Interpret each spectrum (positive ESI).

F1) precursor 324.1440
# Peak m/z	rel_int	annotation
324.1438	100	C16H22NO6+ precursor
307.1287	6
306.1700	7
306.1306	19
306.1157	7
306.0974	24
292.1174	26	C15H18NO5+ (CH4O lost)
288.1227	6	C16H18NO4+ (2 H2O lost)
278.1363	7
278.1017	14	C14H16NO5+ (C2H6O lost)
274.1068	10	C15H16NO4+ (CH6O2 lost)
264.1216	6
260.0912	8	C14H14NO4+ (C2H8O2 lost)
246.1128	19	C14H16NO3+ (C2H6O3 lost)
246.0753	6
232.0965	6	C13H14NO3+ (C3H8O3 lost)
184.1331	9	C10H18NO2+ (C6H4O4 lost)
124.1123	32	C8H14N+
Best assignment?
Ion C16H22NO6+, likely [M+H]+ of C16H21NO6; structure open. (p = 0.79). Eluted at 488 s.

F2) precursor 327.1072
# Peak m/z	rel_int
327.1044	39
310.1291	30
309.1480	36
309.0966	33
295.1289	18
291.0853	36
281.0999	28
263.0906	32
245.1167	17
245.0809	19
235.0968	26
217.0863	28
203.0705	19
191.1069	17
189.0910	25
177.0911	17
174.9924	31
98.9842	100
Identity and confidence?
Ion C15H19O8+, likely [M+H]+ of C15H18O8; structure open. Eluted at 488 s.

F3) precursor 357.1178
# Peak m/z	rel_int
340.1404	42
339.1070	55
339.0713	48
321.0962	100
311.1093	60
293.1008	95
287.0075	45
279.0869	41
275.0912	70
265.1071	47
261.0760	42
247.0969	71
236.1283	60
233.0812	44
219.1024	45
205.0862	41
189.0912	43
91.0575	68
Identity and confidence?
Losses from the precursor: H2O to 339.1070, 2 H2O to 321.0962. Eluted at 488 s.

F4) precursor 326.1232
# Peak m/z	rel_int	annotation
326.1220	100	C15H20NO7+ precursor
308.1847	12
308.1453	27
308.1123	59	C15H18NO6+ (H2O lost)
308.0776	15
294.0968	16	C14H16NO6+ (CH4O lost)
290.1022	19	C15H16NO5+ (2 H2O lost)
280.1536	12
280.1178	26	C14H18NO5+ (CH2O2 lost)
266.1382	36
266.1013	11
262.1068	22	C14H16NO4+ (CH2O2 + H2O lost)
259.0815	17	C11H15O7+ (C4H5N lost)
248.1273	11
248.0919	13	C13H14NO4+ (C2H6O3 lost)
234.1126	13	C13H16NO3+ (C2H4O4 lost)
213.0760	20	C10H13O5+ (C5H7NO2 lost)
183.0655	14	C9H11O4+ (C6H9NO3 lost)
Which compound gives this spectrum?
Tentatively O=C(O)CCCC(NC(Cc1ccc(O)cc1)C(=O)O)C(=O)O or a related isomer (C15H19NO7, [M+H]+). (p = 0.70). Eluted at 489 s.
Chance of each structure for C15H19NO7 [M+H]+: O=C(O)CCCC(NC(Cc1ccc(O)cc1)C(=O)O)C(=O)O (0.44); something else (0.56)

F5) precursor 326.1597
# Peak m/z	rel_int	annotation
326.1585	100	C16H24NO6+ precursor
308.1476	14
308.1124	27
294.0961	6
290.1010	7
280.1538	9	C15H22NO4+ (CH2O2 lost)
280.1175	12	C14H18NO5+ (C2H6O lost)
266.1388	31	C14H20NO4+ (C2H4O2 lost)
262.1061	7
248.1285	8	C14H18NO3+ (C2H6O3 lost)
248.0919	7	C13H14NO4+ (C3H10O2 lost)
220.1335	9	C13H18NO2+ (C3H6O4 lost)
213.0760	7	C10H13O5+ (C6H11NO lost)
212.0918	6	C10H14NO4+ (C6H10O2 lost)
203.1066	6	C13H15O2+ (C3H9NO4 lost)
202.1228	7	C13H16NO+ (C3H8O5 lost)
152.0708	6	C8H10NO2+ (C8H14O4 lost)
88.0394	6	C3H6NO2+
Identity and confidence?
Ion C16H24NO6+, likely [M+H]+ of C16H23NO6; structure open. (p = 0.85). Eluted at 490 s.

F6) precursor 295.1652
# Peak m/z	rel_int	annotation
295.1650	100	C15H23N2O4+ precursor
278.1026	8
277.1552	21	C15H21N2O3+ (H2O lost)
277.1197	21
263.1380	6
263.1029	10
251.1393	12	C13H19N2O3+ (C2H4O lost)
249.1240	6	C13H17N2O3+ (C2H6O lost)
235.1082	6	C12H15N2O3+ (C3H8O lost)
232.0969	6	C13H14NO3+ (C2H9NO lost)
231.1016	6	C14H15O3+ (CH8N2O lost)
221.0924	6	C11H13N2O3+ (C4H10O lost)
177.1024	5	C10H13N2O+ (C5H10O3 lost)
166.0864	19	C9H12NO2+ (C6H11NO2 lost)
162.0412	9
136.0620	15
134.0813	6	C5H12NO3+ (C10H11NO lost)
120.0809	19	C8H10N+ (C7H13NO4 lost)
Which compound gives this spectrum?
Ion formula probably C15H23N2O4+. Another ion of the same compound would help confirm this. (p = 0.83). Eluted at 490 s.

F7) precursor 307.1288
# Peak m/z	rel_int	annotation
307.1298	100	C15H19N2O5+ precursor
290.1022	5	C15H16NO5+ (NH3 lost)
289.1550	8
289.1199	17
275.1389	10
275.1034	9	C14H15N2O4+ (CH4O lost)
263.1388	3	C14H19N2O3+ (CO2 lost)
262.1071	3	C14H16NO4+ (CH3NO lost)
261.1249	7
261.1120	4
257.0919	5	C14H13N2O3+ (CH6O2 lost)
247.1444	3
247.1082	5	C13H15N2O3+ (C2H4O2 lost)
243.1014	3
215.1071	3	C14H15O2+ (CH4N2O3 lost)
206.1176	4	C12H16NO2+ (C3H3NO3 lost)
164.0742	3
159.0807	4	C11H11O+ (C4H8N2O4 lost)
What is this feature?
Ion formula C15H19N2O5+; adduct and structure open. (p = 0.98). Eluted at 491 s.

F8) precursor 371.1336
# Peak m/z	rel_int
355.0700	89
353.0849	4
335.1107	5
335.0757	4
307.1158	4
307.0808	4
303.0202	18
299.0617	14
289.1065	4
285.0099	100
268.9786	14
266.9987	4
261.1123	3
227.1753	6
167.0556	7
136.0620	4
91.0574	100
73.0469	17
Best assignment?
Reads as siloxane background ion. (p = 0.95). Eluted at 493 s.

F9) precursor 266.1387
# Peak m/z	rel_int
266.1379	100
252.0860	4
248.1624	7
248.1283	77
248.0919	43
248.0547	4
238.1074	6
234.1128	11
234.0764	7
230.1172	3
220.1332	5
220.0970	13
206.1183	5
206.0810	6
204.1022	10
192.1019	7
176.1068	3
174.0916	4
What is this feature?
Probably not a sample metabolite as such: calcium adduct ion, CaC11H25NO2Na+. (p = 0.53). Eluted at 494 s.

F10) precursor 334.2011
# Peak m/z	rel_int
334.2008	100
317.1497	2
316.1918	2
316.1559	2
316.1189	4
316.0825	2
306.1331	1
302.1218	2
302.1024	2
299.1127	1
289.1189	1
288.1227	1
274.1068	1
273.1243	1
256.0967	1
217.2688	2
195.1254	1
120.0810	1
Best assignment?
Ion formula probably C19H28NO4+. This scan alone may not settle the call. Eluted at 494 s.

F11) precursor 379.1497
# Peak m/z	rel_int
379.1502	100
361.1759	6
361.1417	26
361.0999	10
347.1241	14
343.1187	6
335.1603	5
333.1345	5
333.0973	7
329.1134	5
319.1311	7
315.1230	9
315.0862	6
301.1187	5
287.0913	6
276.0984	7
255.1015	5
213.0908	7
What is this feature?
Losses from the precursor: CH4O to 347.1241, CO2 to 335.1603. Eluted at 495 s.

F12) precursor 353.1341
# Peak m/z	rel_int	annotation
353.1343	100	C16H21N2O7+ precursor
336.1068	13
335.1617	25
335.1238	34	C16H19N2O6+ (H2O lost)
335.0722	11
321.1450	9
321.1095	17
317.1024	14
307.1301	11	C15H19N2O5+ (CH2O2 lost)
307.0800	10
303.0998	11
293.1161	9
289.1049	18
271.0967	11
261.1111	9
247.0958	9	C14H15O4+ (C2H6N2O3 lost)
201.0909	11	C13H13O2+ (C3H8N2O5 lost)
173.0962	9	C12H13O+ (C4H8N2O6 lost)
What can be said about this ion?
Ion formula probably C16H21N2O7+. This scan alone may not settle the call. (p = 0.77). Eluted at 495 s.

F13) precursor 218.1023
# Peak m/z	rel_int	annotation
190.0498	6
186.0762	18	C8H12NO4+ (CH4O lost)
183.1017	100
176.0919	12	C7H14NO4+ (C2H2O lost)
174.0845	7
165.0911	17
158.0813	55	C7H12NO3+ (C2H4O2 lost)
156.0738	5
155.1069	9
154.0499	10	C7H8NO3+ (C2H8O2 lost)
144.0656	87	C6H10NO3+ (C3H6O2 lost)
127.0754	5	C7H11O2+ (C2H5NO3 lost)
126.0551	6	C6H8NO2+ (C3H8O3 lost)
123.0803	5	C8H11O+ (CH5NO4 lost)
116.0707	20	C5H10NO2+ (C4H6O3 lost)
99.0441	13	C5H7O2+ (C4H9NO3 lost)
98.0601	12	C5H8NO+ (C4H8O4 lost)
84.0444	10	C4H6NO+ (C5H10O4 lost)
Best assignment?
Ion C9H16NO5+, likely [M+H]+ of C9H15NO5; structure open. Class: Carboxylic acids and derivatives. (p = 0.97). Eluted at 495 s.
Chance of each structure for C9H15NO5 [M+H]+: dimethyl (2S)-2-acetamidopentanedioate, COC(=O)CCC(NC(C)=O)C(=O)OC (0.45); 2-(butanoylamino)pentanedioic acid, CCCC(=O)NC(CCC(=O)O)C(=O)O (0.16); something else (0.39)

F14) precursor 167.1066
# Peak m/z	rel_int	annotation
167.1068	100	C10H15O2+ precursor
149.1326	11
149.0963	33	C10H13O+ (H2O lost)
149.0708	9
149.0599	12
139.1120	12	C9H15O+ (CO lost)
139.0755	18	C8H11O2+ (C2H4 lost)
139.0183	11
125.0599	11	C7H9O2+ (C3H6 lost)
121.1013	57	C9H13+ (CH2O2 lost)
121.0650	15	C8H9O+ (C2H6O lost)
111.0206	8
109.0649	12	C7H9O+ (C3H6O lost)
107.0856	28	C8H11+ (C2H4O2 lost)
107.0492	8	C7H7O+ (C3H8O lost)
93.0700	18	C7H9+ (C3H6O2 lost)
81.0700	8	C6H9+ (C4H6O2 lost)
79.0543	10	C6H7+ (C4H8O2 lost)
Best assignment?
Ion C10H15O2+, likely [M+H]+ of C10H14O2; structure open. (p = 0.79). Eluted at 495 s.

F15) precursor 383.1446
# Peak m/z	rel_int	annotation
383.1449	100	C17H23N2O8+ precursor
365.1329	23
365.0829	13
351.1193	43	C16H19N2O7+ (CH4O lost)
347.1138	14
347.0757	10
337.0900	12
333.1097	10
329.1013	10
319.1147	20	C12H19N2O8+ (C5H4 lost)
319.0815	10	C16H15O7+ (CH8N2O lost)
301.1066	16
273.1121	14	C16H17O4+ (CH6N2O4 lost)
259.0964	10	C15H15O4+ (C2H8N2O4 lost)
255.1010	8	C16H15O3+ (CH8N2O5 lost)
245.1171	7	C15H17O3+ (C2H6N2O5 lost)
231.1021	9	C14H15O3+ (C3H8N2O5 lost)
201.0913	9	C13H13O2+ (C4H10N2O6 lost)
Identity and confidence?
Ion formula probably C17H23N2O8+. This scan alone may not settle the call. (p = 0.87). Eluted at 496 s.

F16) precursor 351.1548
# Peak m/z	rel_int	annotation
351.1554	100	C17H23N2O6+ precursor
334.1273	5
333.1465	20
333.1075	11
319.1289	14	C16H19N2O5+ (CH4O lost)
319.0957	6
315.1230	4
305.1506	4	C16H21N2O4+ (CH2O2 lost)
305.1019	8	C16H17O6+ (CH6N2 lost)
301.1184	4	C16H17N2O4+ (CH6O2 lost)
291.1349	4	C15H19N2O4+ (C2H4O2 lost)
287.1261	7
287.0884	5
259.0965	5	C15H15O4+ (C2H8N2O2 lost)
245.1169	4	C15H17O3+ (C2H6N2O3 lost)
217.0862	4	C13H13O3+ (C4H10N2O3 lost)
215.1066	4	C14H15O2+ (C3H8N2O4 lost)
201.0911	4	C13H13O2+ (C4H10N2O4 lost)
Identity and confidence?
Ion formula C17H23N2O6+; adduct and structure open. (p = 0.99). Eluted at 496 s.

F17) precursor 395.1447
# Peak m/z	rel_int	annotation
395.1447	100	C18H23N2O8+ precursor
378.1194	9	C18H20NO8+ (NH3 lost)
377.1708	12
377.1322	42
377.0883	9
363.1183	17	C17H19N2O7+ (CH4O lost)
359.1141	12
349.1386	8
349.1295	11
349.0880	11
335.1228	10
331.1181	18
331.0793	12
313.1078	9
303.1236	8	C17H19O5+ (CH4N2O3 lost)
285.1123	11	C17H17O4+ (CH6N2O4 lost)
257.1170	8	C16H17O3+ (C2H6N2O5 lost)
229.0857	10	C14H13O3+ (C4H10N2O5 lost)
Which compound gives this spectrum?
Ion C18H23N2O8+, likely [M+H]+ of C18H22N2O8; structure open. This scan alone may not settle the call. (p = 0.81). Eluted at 496 s.

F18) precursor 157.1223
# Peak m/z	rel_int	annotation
157.1224	6	C9H17O2+ precursor
139.1119	17	C9H15O+ (H2O lost)
139.0755	100
125.0598	5
121.1013	12	C9H13+ (2 H2O lost)
121.0649	19
111.1169	8	C8H15+ (CH2O2 lost)
111.0805	55	C7H11O+ (C2H6O lost)
111.0441	6
97.1013	11	C7H13+ (C2H4O2 lost)
97.0649	77	C6H9O+ (C3H8O lost)
95.0856	10	C7H11+ (C2H6O2 lost)
93.0700	52	C7H9+ (C2H8O2 lost)
83.0855	7	C6H11+ (C3H6O2 lost)
81.0699	6	C6H9+ (C3H8O2 lost)
79.0543	20	C6H7+ (C3H10O2 lost)
69.0700	27	C5H9+ (C4H8O2 lost)
55.0546	8	C4H7+ (C5H10O2 lost)
What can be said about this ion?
Ion C9H17O2+, likely [M+H]+ of C9H16O2; structure open. (p = 0.98). Eluted at 497 s.

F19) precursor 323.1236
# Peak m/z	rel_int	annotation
323.1257	100	C15H19N2O6+ precursor
306.0981	6	C15H16NO6+ (NH3 lost)
305.1506	19
305.1161	24
291.1346	9
291.0976	11	C14H15N2O5+ (CH4O lost)
277.1208	10
277.1064	5
273.1241	8
263.1031	5	C13H15N2O4+ (C2H4O2 lost)
259.0952	7
249.1240	5	C13H17N2O3+ (C2H2O3 lost)
231.1014	6	C14H15O3+ (CH4N2O3 lost)
217.0860	6	C13H13O3+ (C2H6N2O3 lost)
213.0909	5	C14H13O2+ (CH6N2O4 lost)
190.1228	5	C12H16NO+ (C3H3NO5 lost)
189.0915	6	C12H13O2+ (C3H6N2O4 lost)
138.0553	5	C7H8NO2+ (C8H11NO4 lost)
Which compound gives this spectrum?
Ion C15H19N2O6+, likely [M+H]+ of C15H18N2O6; structure open. This scan alone may not settle the call. (p = 0.71). Eluted at 498 s.

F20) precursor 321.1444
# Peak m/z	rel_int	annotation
321.1448	100	C16H21N2O5+ precursor
303.1357	11
303.0981	4
289.1188	10	C15H17N2O4+ (CH4O lost)
289.0816	2
277.1553	2	C15H21N2O3+ (CO2 lost)
275.1413	2
275.0887	2
271.1079	2	C15H15N2O3+ (CH6O2 lost)
261.1236	2	C14H17N2O3+ (C2H4O2 lost)
259.1444	2	C15H19N2O2+ (CH2O3 lost)
257.1173	2
257.0811	2	C15H13O4+ (CH8N2O lost)
229.0861	2	C14H13O3+ (C2H8N2O2 lost)
219.1128	2	C12H15N2O2+ (C4H6O3 lost)
213.0913	2	C14H13O2+ (C2H8N2O3 lost)
201.1024	3	C12H13N2O+ (C4H8O4 lost)
201.0912	2	C13H13O2+ (C3H8N2O3 lost)
What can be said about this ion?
Ion formula C16H21N2O5+; adduct and structure open. (p = 0.99). Eluted at 498 s.

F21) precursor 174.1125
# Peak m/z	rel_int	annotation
174.1126	13	C8H16NO3+ precursor
157.0861	50	C8H13O3+ (NH3 lost)
156.1021	23	C8H14NO2+ (H2O lost)
146.0602	100
142.1229	12
139.0755	60	C8H11O2+ (H2O + NH3 lost)
128.1071	9
125.0962	4
121.0648	4
114.0551	10
111.0806	24	C7H11O+ (CH5NO2 lost)
100.0759	4
97.1012	4
97.0649	22	C6H9O+ (C2H7NO2 lost)
93.0700	10	C7H9+ (CH7NO3 lost)
83.0855	4	C6H11+ (C2H5NO3 lost)
79.0543	4	C6H7+ (C2H9NO3 lost)
69.0700	6	C5H9+ (C3H7NO3 lost)
Annotation?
Ion formula C8H16NO3+; adduct and structure open. (p = 1.00). Eluted at 499 s.

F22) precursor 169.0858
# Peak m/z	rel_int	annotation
169.0860	57	C9H13O3+ precursor
151.1119	54
151.0755	26	C9H11O2+ (H2O lost)
141.0912	10	C8H13O2+ (CO lost)
133.1013	19
127.0755	27	C7H11O2+ (C2H2O lost)
123.1169	46
123.0805	34	C8H11O+ (CH2O2 lost)
111.0442	9	C6H7O2+ (C3H6O lost)
109.1013	33
109.0649	53	C7H9O+ (C2H4O2 lost)
109.0285	8	C6H5O2+ (C3H8O lost)
107.0856	100	C8H11+ (CH2O3 lost)
105.0699	8	C8H9+ (CH2O2 + H2O lost)
95.0856	23	C7H11+ (C2H2O3 lost)
95.0492	10	C6H7O+ (C3H6O2 lost)
93.0700	23	C7H9+ (C2H4O3 lost)
81.0700	35	C6H9+ (C3H4O3 lost)
Which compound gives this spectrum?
Ion C9H13O3+, likely [M+H]+ of C9H12O3; structure open. (p = 0.77). Eluted at 500 s.

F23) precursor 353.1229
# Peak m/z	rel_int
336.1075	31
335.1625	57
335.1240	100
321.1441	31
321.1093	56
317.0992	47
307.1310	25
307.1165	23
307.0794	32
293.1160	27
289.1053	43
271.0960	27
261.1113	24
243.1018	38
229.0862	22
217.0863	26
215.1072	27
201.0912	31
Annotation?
Ion formula probably C17H21O8+. This scan alone may not settle the call. Eluted at 500 s.

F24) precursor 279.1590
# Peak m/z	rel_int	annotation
262.1078	3
261.1241	9
261.0880	3
247.1075	5
234.1127	2
233.1287	3
233.1170	2
233.0811	3
205.0861	4
167.0340	3
149.0235	100	C8H5O3+ (C8H18O lost)
57.0702	5	C4H9+
Which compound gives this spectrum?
Tentatively Dibutyl phthalate, CCCCOC(=O)c1ccccc1C(=O)OCCCC or a related isomer (C16H22O4, [M+H]+). Class: Benzene and substituted derivatives. (p = 0.56). Eluted at 501 s.
Chance of each structure for C16H22O4 [M+H]+: Dibutyl phthalate, CCCCOC(=O)c1ccccc1C(=O)OCCCC (0.56); Diisobutyl phthalate, CC(C)COC(=O)c1ccccc1C(=O)OCC(C)C (0.07); Octyl hydrogen phthalate, CCCCCCCCOC(=O)c1ccccc1C(=O)O (0.07); Butyl isobutyl phthalate, CCCCOC(=O)c1ccccc1C(=O)OCC(C)C (0.05); something else (0.25)

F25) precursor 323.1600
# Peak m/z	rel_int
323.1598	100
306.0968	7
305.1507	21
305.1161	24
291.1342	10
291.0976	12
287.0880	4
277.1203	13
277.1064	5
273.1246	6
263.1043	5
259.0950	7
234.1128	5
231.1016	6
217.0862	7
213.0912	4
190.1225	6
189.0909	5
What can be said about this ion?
Losses from the precursor: H2O to 305.1507, CH4O to 291.1342. Eluted at 501 s.

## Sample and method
Listed for the study as a whole: Synechococcus, environmental samples
Acquired on: Q Exactive HF
Study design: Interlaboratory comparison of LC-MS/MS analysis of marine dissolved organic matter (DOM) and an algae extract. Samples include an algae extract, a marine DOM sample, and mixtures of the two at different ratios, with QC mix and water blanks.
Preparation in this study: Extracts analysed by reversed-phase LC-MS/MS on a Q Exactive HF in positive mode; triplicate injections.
Method: positive mode LC-MS/MS, Q Exactive HF
Data set: DOM Interlab-LCMS 2021 - Lab24
